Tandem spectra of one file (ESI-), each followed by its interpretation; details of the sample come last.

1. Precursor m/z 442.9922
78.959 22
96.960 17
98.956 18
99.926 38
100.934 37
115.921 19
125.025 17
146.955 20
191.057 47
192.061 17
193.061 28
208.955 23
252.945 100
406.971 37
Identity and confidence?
Reads as inorganic or metal-containing ion. Elutes at 92 s. CE 60.

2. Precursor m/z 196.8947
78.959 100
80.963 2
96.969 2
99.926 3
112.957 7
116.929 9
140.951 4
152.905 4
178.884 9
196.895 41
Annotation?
Reads as inorganic or metal-containing ion. Elutes at 92 s. CE 60.

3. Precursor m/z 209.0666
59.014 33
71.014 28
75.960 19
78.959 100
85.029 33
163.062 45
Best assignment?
Ion formula C7H13O7-; adduct and structure open. This scan alone may not settle the call. Elutes at 93 s. CE 60.

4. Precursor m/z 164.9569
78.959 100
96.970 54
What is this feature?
CH3NaO6P-; most likely CH5O6P as [M+Na-2H]-. No structure assigned. Another ion of the same compound would help confirm this. Elutes at 93 s. CE 60.
Peaks:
- 78.959 = O3P- (CH3NaO3 lost)
- 96.970 = H2O4P- (CHNaO2 lost)

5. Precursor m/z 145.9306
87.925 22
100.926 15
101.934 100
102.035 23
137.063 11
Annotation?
Reads as inorganic or metal-containing ion. Elutes at 94 s. CE 60.

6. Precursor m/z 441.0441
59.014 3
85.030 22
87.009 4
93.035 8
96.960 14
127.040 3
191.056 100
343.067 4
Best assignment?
Tentative formulas, best first: C14H18O14P-, score 0.89; C17H19N2O6P2S-, score 0.10. The first would be C14H19O14P as [M-H]-. Under C14H18O14P-: peaks explained: 343.067 C14H15O10-, 191.056 C7H11O6-, 93.035 C6H5O-, 85.030 C4H5O2-. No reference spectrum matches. Elutes at 95 s. CE 60.

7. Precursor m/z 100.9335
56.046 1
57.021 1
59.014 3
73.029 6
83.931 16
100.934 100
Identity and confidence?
Formula: undetermined. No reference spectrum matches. Elutes at 96 s. CE 60.

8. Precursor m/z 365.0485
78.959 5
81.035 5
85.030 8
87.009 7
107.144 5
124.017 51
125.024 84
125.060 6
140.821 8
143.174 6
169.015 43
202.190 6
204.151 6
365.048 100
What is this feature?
[M+Na-2H]- of C14H16O10; probably Theogallin, O=C(OC1CC(O)(C(=O)O)CC(O)C1O)c1cc(O)c(O)c(O)c1 or a near isomer. Class: Organooxygen compounds. Another ion of the same compound would help confirm this. Elutes at 97 s. CE 60.
Peaks:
- 81.035 = C5H5O-
- 85.030 = C4H5O2-
- 87.009 = C3H3O3-
- 124.017 = C6H4O3-•
- 125.024 = C6H5O3-
- 125.060 = C7H9O2-
- 169.015 = C7H5O5-
- 365.048 = C14H14NaO10- (precursor)

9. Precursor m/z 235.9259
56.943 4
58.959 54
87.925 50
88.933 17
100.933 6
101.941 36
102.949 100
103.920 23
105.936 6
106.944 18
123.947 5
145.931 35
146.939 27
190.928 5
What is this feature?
Reads as inorganic or metal-containing ion. Elutes at 98 s. CE 60.

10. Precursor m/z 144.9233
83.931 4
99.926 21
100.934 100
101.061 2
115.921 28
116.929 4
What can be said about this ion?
Reads as inorganic or metal-containing ion. Elutes at 98 s. CE 60.

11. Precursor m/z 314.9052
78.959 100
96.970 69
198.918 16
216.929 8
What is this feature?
Reads as inorganic or metal-containing ion. Elutes at 99 s. CE 60.

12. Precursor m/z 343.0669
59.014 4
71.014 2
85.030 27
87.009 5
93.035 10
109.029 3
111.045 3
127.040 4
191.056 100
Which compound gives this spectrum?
[M-H]- of C14H16O10; probably Theogallin, O=C(OC1CC(O)(C(=O)O)CC(O)C1O)c1cc(O)c(O)c(O)c1 or a near isomer. Elutes at 99 s. CE 60.
Peaks:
- 85.030 = C4H5O2-
- 87.009 = C3H3O3-
- 93.035 = C6H5O-
- 127.040 = C6H7O3-
- 191.056 = C7H11O6-
Candidates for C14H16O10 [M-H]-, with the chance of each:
- O=C(OC1(C(=O)O)CC(O)C(O)C(O)C1)c1cc(O)c(O)c(O)c1 (0.16)
- Theogallin, O=C(OC1CC(O)(C(=O)O)CC(O)C1O)c1cc(O)c(O)c(O)c1 (0.15)
- something else (0.69)

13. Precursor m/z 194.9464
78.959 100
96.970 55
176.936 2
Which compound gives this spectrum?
Reads as inorganic or metal-containing ion. Elutes at 100 s. CE 60.

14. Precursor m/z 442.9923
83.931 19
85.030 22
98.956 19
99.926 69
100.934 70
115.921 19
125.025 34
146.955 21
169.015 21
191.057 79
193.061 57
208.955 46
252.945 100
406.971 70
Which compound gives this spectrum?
Reads as inorganic or metal-containing ion. Elutes at 101 s. CE 60.

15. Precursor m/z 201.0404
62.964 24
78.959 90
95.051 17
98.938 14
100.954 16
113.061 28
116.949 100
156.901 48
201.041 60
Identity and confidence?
C8H9O6-; most likely C8H10O6 as [M-H]-. No structure assigned. Much of the strong signal is not assigned to this ion. Elutes at 101 s. CE 60.

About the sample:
Organism: Quercus ilex
Acquired on: Thermo Q Exactive Orbitrap
Material: leaf
Method: negative mode
Time: day 12
Treatment: combined stress (P. cinnamomi inoculation plus drought)
Sample: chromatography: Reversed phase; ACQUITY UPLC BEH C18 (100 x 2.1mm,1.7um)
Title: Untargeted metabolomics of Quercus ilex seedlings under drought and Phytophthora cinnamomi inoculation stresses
